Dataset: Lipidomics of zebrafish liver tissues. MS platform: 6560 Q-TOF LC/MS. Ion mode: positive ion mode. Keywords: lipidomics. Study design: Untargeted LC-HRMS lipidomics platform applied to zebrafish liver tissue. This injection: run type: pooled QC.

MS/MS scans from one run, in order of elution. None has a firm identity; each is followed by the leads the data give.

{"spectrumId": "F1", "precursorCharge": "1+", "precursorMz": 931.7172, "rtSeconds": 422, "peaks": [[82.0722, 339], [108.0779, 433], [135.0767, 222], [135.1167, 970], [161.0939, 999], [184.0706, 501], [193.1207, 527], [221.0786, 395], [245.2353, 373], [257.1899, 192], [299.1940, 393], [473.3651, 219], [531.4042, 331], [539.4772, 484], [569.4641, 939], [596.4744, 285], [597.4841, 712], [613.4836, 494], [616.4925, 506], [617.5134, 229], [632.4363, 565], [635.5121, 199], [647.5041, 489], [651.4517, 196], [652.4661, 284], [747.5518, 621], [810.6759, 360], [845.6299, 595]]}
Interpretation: Fragments with one fitting formula: 135.1167 C10H15+. Formula: undetermined. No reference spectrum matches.

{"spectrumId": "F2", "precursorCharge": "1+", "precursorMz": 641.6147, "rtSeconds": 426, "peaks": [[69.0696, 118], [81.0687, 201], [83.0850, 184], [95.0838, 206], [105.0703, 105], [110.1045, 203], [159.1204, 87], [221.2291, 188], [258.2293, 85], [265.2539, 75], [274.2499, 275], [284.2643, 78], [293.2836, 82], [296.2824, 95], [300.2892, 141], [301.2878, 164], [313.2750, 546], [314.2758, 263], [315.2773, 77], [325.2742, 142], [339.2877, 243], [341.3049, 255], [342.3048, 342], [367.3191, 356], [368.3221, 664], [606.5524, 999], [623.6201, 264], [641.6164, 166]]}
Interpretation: Fragments with one fitting formula: 105.0703 C8H9+, 83.0850 C6H11+, 69.0696 C5H9+. Formula: undetermined. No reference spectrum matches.

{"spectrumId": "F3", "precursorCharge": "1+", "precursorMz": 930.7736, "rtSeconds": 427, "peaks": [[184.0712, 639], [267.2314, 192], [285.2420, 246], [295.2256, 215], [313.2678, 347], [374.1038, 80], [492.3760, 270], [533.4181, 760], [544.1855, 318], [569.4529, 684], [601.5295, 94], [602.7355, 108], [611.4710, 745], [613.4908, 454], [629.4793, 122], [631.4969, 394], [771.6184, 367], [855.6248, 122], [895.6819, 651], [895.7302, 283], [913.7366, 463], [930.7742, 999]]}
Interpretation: Mass differences fit NH3 to 913.7366, H2O + NH3 to 895.7302. Formula: undetermined. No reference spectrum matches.

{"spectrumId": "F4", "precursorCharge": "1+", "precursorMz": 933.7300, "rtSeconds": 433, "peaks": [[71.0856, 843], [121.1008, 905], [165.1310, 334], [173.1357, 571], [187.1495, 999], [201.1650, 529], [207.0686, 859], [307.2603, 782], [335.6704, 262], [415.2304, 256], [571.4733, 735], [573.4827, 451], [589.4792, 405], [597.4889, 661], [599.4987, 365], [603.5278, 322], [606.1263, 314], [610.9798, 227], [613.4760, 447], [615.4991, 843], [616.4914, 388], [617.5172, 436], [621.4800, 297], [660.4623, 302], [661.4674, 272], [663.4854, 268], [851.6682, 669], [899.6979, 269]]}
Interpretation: Fragments with one fitting formula: 121.1008 C9H13+, 71.0856 C5H11+. Formula: undetermined. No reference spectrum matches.

{"spectrumId": "F5", "precursorCharge": "1+", "precursorMz": 875.7655, "rtSeconds": 446, "peaks": [[161.1328, 949, "C12H17+"], [184.0714, 741], [221.0836, 996], [245.2236, 437, "C13H29N2O2+"], [355.0650, 436], [573.4351, 526], [575.5002, 713], [593.5136, 999], [619.5161, 645, "C34H72N2O5P+"], [840.7158, 339, "C50H99NO6P+ (loss of H2O + NH3)"], [859.6688, 474], [859.7495, 287]]}
Interpretation: Likely the lipid PC O-42:1 (C50H100NO7P, [M+NH4]+).

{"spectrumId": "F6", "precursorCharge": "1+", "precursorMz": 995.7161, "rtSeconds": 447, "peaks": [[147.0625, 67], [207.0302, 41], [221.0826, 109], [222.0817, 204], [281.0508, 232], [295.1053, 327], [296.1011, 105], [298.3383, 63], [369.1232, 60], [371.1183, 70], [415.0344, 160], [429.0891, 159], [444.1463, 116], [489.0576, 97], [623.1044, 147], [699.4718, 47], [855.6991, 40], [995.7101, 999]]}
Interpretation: Tentative composition C65H96NaO6+. This ion alone may not settle the call.

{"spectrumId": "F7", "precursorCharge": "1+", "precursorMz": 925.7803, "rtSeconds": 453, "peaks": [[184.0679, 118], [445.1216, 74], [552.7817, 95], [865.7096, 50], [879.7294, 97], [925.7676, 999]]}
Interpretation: Tentative composition C54H106N2O7P+.

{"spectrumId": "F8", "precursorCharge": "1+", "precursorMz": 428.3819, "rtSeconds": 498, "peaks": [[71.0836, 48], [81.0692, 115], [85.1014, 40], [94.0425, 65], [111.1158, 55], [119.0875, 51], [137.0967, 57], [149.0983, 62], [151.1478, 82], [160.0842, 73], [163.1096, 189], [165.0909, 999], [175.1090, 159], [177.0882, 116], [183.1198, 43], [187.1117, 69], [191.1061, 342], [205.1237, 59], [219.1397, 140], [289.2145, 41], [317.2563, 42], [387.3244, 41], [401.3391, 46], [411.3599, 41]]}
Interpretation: Fragments with one fitting formula: 151.1478 C11H19+, 137.0967 C9H13O+, 111.1158 C8H15+, 81.0692 C6H9+. Formula: undetermined. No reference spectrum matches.

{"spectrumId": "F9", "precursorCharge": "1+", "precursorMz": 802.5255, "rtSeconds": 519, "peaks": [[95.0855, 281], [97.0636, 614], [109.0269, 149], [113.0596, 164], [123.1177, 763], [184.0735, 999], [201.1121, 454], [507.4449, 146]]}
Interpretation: Fragments with one fitting formula: 123.1177 C9H15+, 95.0855 C7H11+. Formula: undetermined. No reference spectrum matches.

{"spectrumId": "F10", "precursorCharge": "1+", "precursorMz": 879.7491, "rtSeconds": 529, "peaks": [[197.0786, 112, "C8H14NaO4+"], [216.1985, 150], [239.2351, 194, "C16H31O+"], [524.4759, 132], [561.4880, 257], [578.5240, 244], [579.5313, 246], [605.5395, 116], [606.5536, 234], [607.2557, 75], [614.5190, 230], [879.7426, 999, "C55H100NaO6+ (precursor)"]]}
Interpretation: Tentative composition C55H100NaO6+.

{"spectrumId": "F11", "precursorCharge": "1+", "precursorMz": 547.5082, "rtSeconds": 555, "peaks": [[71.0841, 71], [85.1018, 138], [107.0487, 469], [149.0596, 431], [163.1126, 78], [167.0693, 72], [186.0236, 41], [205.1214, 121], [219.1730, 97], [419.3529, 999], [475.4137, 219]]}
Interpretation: Fragments with one fitting formula: 163.1126 C11H15O+, 85.1018 C6H13+. Formula: undetermined. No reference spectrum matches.

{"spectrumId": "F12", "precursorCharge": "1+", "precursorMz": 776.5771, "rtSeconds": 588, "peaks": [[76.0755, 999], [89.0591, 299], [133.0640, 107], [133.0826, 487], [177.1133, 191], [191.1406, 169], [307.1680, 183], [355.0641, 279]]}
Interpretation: Fragments with one fitting formula: 89.0591 C4H9O2+, 76.0755 C3H10NO+. Formula: undetermined. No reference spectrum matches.

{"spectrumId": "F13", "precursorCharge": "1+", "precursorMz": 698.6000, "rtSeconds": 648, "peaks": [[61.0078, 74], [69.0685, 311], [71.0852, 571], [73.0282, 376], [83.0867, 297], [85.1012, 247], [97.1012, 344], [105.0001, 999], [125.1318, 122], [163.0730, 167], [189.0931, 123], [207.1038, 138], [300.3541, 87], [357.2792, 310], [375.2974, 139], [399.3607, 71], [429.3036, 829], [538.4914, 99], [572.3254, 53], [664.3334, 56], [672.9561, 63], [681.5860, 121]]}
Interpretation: Fragments with one fitting formula: 125.1318 C9H17+, 97.1012 C7H13+, 85.1012 C6H13+, 73.0282 C3H5O2+, 71.0852 C5H11+. Formula: undetermined. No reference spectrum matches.

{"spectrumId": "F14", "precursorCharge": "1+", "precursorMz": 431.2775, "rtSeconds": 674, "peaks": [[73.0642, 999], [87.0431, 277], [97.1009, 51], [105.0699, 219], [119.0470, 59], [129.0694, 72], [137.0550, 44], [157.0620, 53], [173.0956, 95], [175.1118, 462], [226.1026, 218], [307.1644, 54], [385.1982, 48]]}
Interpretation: Fragments with one fitting formula: 129.0694 C10H9+, 105.0699 C8H9+, 97.1009 C7H13+, 87.0431 C4H7O2+. Formula: undetermined. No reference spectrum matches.

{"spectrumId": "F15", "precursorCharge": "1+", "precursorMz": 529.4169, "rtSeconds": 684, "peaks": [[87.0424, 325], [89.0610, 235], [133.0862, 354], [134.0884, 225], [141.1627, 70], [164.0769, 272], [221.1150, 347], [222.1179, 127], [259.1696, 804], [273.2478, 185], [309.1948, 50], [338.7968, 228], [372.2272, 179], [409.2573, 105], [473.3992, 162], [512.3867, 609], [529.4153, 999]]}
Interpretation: Tentative composition C26H58NO9+. The selected precursor is its M+1 isotope peak.

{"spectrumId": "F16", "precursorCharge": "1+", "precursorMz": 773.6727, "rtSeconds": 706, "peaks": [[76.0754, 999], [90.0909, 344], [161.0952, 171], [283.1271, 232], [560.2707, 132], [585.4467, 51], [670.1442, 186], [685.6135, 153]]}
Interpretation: Fragments with one fitting formula: 90.0909 C4H12NO+, 76.0754 C3H10NO+. Formula: undetermined. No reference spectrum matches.

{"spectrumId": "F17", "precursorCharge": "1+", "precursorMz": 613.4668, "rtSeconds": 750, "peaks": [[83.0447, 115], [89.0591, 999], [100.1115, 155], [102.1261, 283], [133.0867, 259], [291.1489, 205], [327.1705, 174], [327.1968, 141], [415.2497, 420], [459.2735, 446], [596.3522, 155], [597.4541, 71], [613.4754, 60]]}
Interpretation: Fragments with one fitting formula: 133.0867 C6H13O3+, 100.1115 C6H14N+, 89.0591 C4H9O2+. Formula: undetermined. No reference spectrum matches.

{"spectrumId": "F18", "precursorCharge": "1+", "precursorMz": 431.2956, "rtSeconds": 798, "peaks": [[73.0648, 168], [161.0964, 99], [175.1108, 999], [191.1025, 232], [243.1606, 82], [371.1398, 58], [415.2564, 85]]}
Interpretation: Tentative formulas, best first: C25H39N2O4+ (92% of fragment height). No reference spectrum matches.

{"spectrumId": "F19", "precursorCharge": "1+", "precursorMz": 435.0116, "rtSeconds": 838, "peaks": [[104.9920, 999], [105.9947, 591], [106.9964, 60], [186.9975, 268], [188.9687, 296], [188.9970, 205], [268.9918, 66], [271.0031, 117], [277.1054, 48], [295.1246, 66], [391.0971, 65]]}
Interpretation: Tentative formulas, best first: C10H14N4NaO10P2+ (85% of fragment height). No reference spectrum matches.
